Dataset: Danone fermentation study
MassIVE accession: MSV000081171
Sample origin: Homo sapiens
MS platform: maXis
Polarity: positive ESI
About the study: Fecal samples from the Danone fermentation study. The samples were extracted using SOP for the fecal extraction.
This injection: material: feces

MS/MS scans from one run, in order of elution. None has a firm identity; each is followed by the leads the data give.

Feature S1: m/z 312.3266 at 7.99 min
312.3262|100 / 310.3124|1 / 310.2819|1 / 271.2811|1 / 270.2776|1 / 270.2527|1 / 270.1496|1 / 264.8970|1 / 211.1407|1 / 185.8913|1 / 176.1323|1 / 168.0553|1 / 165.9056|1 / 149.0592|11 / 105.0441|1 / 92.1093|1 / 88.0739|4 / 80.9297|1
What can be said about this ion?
Ion formula C20H42NO+; adduct and structure open. A better scan would help confirm this.

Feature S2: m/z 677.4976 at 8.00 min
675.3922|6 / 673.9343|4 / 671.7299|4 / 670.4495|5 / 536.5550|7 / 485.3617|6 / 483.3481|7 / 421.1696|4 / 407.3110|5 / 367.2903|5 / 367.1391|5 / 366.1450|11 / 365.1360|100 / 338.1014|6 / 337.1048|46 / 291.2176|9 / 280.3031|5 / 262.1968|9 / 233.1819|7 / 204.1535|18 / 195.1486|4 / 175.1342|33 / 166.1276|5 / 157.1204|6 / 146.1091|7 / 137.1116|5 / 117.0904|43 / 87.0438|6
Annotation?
Ion formula probably C40H69O8+. A better scan would help confirm this.

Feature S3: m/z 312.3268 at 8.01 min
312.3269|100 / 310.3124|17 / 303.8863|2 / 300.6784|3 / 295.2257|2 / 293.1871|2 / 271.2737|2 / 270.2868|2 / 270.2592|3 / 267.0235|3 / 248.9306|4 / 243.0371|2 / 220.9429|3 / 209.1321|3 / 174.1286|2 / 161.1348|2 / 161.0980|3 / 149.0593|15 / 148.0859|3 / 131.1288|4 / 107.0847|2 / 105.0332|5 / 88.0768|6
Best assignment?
Ion formula C20H42NO+; adduct and structure open. A better scan would help confirm this.

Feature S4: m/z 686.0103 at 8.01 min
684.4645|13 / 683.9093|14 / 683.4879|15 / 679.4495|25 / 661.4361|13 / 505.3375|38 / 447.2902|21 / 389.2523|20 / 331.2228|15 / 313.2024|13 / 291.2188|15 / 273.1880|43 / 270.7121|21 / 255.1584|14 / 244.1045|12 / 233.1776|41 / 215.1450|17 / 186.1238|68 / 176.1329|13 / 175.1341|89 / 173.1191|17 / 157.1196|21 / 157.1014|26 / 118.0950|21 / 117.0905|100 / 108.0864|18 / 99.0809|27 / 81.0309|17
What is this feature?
By mass alone: 157.1014 C12H13+, 99.0809 C6H11O+.

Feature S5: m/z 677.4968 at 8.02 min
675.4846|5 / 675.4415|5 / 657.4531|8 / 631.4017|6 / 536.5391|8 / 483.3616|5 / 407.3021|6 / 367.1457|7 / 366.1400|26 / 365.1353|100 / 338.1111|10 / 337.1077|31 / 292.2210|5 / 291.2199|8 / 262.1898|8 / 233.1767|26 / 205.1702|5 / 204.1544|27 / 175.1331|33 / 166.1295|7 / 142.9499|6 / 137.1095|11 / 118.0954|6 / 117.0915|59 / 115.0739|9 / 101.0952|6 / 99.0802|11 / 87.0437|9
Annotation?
Ion formula probably C40H69O8+. A better scan would help confirm this.

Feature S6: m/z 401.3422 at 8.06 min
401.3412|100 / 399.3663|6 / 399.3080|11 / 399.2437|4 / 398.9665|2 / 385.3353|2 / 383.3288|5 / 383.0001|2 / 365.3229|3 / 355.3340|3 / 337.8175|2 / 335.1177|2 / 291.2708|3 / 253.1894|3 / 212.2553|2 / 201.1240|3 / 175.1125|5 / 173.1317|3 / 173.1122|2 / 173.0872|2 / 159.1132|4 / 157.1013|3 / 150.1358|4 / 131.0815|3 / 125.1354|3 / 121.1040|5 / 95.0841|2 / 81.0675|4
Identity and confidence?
Ion formula probably C27H45O2+.

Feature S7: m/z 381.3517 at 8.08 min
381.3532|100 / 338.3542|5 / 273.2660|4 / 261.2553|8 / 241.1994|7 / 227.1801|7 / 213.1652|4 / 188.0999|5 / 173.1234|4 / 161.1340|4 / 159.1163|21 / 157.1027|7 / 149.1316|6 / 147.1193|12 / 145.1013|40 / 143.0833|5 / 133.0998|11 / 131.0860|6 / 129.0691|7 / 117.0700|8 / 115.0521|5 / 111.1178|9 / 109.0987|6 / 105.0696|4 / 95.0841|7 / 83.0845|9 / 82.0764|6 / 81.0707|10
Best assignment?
Ion formula probably C28H45+. Class: Steroids and steroid derivatives. Confidence 0.83.
Fragment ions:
81.0707 C6H9+
83.0845 C6H11+
105.0696 C8H9+
117.0700 C9H9+
129.0691 C10H9+
131.0860 C10H11+
145.1013 C11H13+
149.1316 C11H17+
159.1163 C12H15+
227.1801 C17H23+
381.3532 C28H45+ precursor

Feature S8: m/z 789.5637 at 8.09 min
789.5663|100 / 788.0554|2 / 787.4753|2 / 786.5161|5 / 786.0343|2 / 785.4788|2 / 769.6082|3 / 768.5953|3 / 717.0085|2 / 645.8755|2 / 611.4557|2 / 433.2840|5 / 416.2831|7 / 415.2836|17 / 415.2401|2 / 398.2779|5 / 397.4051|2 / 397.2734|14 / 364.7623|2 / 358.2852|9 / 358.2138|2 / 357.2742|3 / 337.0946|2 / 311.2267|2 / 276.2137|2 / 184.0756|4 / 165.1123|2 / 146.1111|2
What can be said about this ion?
Ion formula probably C48H78NaO7+. Confidence 0.58.
Possible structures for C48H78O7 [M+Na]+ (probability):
CC(CCC(=O)OC1CCC2(C)C(CCC3C2CC(O)C2(C)C(C(C)CCC(=O)O)CCC32)C1)C1CCC2C3CCC4CC(O)CCC4(C)C3CC(O)C12C (0.07)
CC(CCC(=O)OC1CCC2(C)C(C1)CC(O)C1C2CCC2(C)C(C(C)CCC(=O)O)CCC12)C1CCC2C3C(O)CC4CC(O)CCC4(C)C3CCC12C (0.05)
CC(CCC(=O)O)C1CCC2C3C(O)CC4CC(OC(=O)CCC(C)C5CCC6C7CCC8CC(O)CCC8(C)C7CC(O)C56C)CCC4(C)C3CCC12C (0.04)
something else (0.84)
Fragment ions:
165.1123 C7H17O4+
357.2742 C22H38NaO2+
358.2138 C22H30O4+•
397.2734 C26H37O3+
397.4051 C26H53O2+
789.5663 C48H78NaO7+ precursor

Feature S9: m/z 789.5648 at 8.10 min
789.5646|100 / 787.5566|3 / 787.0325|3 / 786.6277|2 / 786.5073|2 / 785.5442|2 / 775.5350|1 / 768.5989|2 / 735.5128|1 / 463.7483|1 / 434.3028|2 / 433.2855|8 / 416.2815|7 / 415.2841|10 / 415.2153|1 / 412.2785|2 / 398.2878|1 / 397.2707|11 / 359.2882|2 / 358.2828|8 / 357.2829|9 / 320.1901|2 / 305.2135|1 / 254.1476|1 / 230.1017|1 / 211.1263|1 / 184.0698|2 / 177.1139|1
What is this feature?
Ion formula probably C48H78NaO7+.

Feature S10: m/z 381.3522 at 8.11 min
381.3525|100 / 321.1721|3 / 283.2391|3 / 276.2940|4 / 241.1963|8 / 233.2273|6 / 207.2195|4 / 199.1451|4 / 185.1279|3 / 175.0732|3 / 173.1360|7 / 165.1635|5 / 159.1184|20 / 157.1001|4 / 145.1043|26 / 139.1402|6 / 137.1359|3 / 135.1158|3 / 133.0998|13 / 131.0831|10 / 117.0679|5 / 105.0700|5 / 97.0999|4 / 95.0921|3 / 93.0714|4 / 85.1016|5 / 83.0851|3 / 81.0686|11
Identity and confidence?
Ion formula C28H45+; adduct and structure open. A better scan would help confirm this.

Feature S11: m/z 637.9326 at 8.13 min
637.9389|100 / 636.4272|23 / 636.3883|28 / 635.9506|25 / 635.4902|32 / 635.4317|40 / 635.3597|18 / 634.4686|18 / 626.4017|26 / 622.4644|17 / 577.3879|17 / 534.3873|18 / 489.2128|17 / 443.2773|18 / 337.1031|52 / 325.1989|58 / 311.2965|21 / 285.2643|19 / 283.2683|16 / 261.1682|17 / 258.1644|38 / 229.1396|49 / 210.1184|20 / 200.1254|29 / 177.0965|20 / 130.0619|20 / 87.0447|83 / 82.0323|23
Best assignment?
By mass alone: 87.0447 C4H7O2+.

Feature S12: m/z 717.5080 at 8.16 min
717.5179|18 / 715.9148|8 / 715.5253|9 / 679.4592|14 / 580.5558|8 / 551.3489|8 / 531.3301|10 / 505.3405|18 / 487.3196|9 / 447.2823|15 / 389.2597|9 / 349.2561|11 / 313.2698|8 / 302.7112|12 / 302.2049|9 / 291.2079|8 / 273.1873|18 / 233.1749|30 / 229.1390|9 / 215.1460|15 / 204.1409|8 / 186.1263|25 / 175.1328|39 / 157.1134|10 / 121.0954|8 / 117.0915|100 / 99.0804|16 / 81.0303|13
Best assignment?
By mass alone: 117.0915 C6H13O2+, 99.0804 C6H11O+.

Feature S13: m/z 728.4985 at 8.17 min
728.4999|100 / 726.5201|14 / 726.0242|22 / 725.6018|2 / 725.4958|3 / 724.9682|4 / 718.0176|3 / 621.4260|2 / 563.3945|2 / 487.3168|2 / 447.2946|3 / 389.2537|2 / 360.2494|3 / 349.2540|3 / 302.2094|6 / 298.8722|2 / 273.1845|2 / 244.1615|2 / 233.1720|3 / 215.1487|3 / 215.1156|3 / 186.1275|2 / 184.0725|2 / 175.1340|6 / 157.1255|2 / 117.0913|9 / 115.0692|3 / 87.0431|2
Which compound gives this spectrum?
By mass alone: 117.0913 C6H13O2+, 87.0431 C4H7O2+.

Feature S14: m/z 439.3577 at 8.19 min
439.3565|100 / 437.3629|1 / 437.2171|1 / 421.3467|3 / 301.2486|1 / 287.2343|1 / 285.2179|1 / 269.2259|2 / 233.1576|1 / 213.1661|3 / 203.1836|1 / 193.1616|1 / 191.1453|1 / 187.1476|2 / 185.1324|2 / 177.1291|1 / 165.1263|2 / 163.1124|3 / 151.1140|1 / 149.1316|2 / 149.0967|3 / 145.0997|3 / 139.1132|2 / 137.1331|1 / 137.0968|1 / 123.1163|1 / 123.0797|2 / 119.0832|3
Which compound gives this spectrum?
Ion formula probably C30H47O2+.

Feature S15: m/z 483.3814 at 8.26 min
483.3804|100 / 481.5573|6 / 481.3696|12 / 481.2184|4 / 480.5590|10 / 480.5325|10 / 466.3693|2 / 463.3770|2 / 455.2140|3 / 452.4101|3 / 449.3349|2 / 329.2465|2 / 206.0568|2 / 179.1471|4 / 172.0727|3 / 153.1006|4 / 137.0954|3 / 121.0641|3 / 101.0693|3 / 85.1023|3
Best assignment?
Ion formula probably C32H51O3+. A better scan would help confirm this.

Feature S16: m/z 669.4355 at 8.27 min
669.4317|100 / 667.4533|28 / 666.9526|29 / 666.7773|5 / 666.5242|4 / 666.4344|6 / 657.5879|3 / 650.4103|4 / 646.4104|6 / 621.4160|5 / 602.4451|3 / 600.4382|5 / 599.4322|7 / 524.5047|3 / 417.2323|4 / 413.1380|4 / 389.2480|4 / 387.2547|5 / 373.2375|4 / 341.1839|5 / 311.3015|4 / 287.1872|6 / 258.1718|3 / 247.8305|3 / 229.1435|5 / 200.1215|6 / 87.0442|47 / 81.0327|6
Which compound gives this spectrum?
Ion formula probably C40H61O8+.

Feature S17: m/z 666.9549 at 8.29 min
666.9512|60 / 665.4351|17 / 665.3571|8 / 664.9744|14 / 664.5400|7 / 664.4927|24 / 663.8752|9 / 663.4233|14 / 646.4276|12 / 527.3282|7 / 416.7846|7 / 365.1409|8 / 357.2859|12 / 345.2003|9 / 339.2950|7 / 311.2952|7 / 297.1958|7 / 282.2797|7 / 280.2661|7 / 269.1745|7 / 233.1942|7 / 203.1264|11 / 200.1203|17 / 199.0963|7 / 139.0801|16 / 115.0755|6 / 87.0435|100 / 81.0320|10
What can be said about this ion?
By mass alone: 115.0755 C6H11O2+, 87.0435 C4H7O2+.

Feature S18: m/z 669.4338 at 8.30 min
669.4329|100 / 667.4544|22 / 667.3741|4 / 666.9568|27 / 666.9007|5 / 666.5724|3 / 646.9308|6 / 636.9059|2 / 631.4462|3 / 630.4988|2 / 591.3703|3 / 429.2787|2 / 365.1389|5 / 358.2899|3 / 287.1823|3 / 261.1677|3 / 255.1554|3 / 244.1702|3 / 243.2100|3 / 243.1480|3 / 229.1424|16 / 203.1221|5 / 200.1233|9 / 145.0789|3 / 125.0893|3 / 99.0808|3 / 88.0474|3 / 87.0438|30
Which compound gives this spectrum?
By mass alone: 99.0808 C6H11O+, 87.0438 C4H7O2+.

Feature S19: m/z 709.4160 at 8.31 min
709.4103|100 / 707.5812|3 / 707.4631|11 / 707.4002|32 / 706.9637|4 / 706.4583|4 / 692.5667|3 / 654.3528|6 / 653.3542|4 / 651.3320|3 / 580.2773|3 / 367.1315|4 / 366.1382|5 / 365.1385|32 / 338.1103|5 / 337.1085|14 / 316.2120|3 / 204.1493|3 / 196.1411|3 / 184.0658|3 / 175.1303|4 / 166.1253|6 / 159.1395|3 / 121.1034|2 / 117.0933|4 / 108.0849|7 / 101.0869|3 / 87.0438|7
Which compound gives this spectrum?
Losses from the precursor: C4H8 to 653.3542. By mass alone: 87.0438 C4H7O2+.
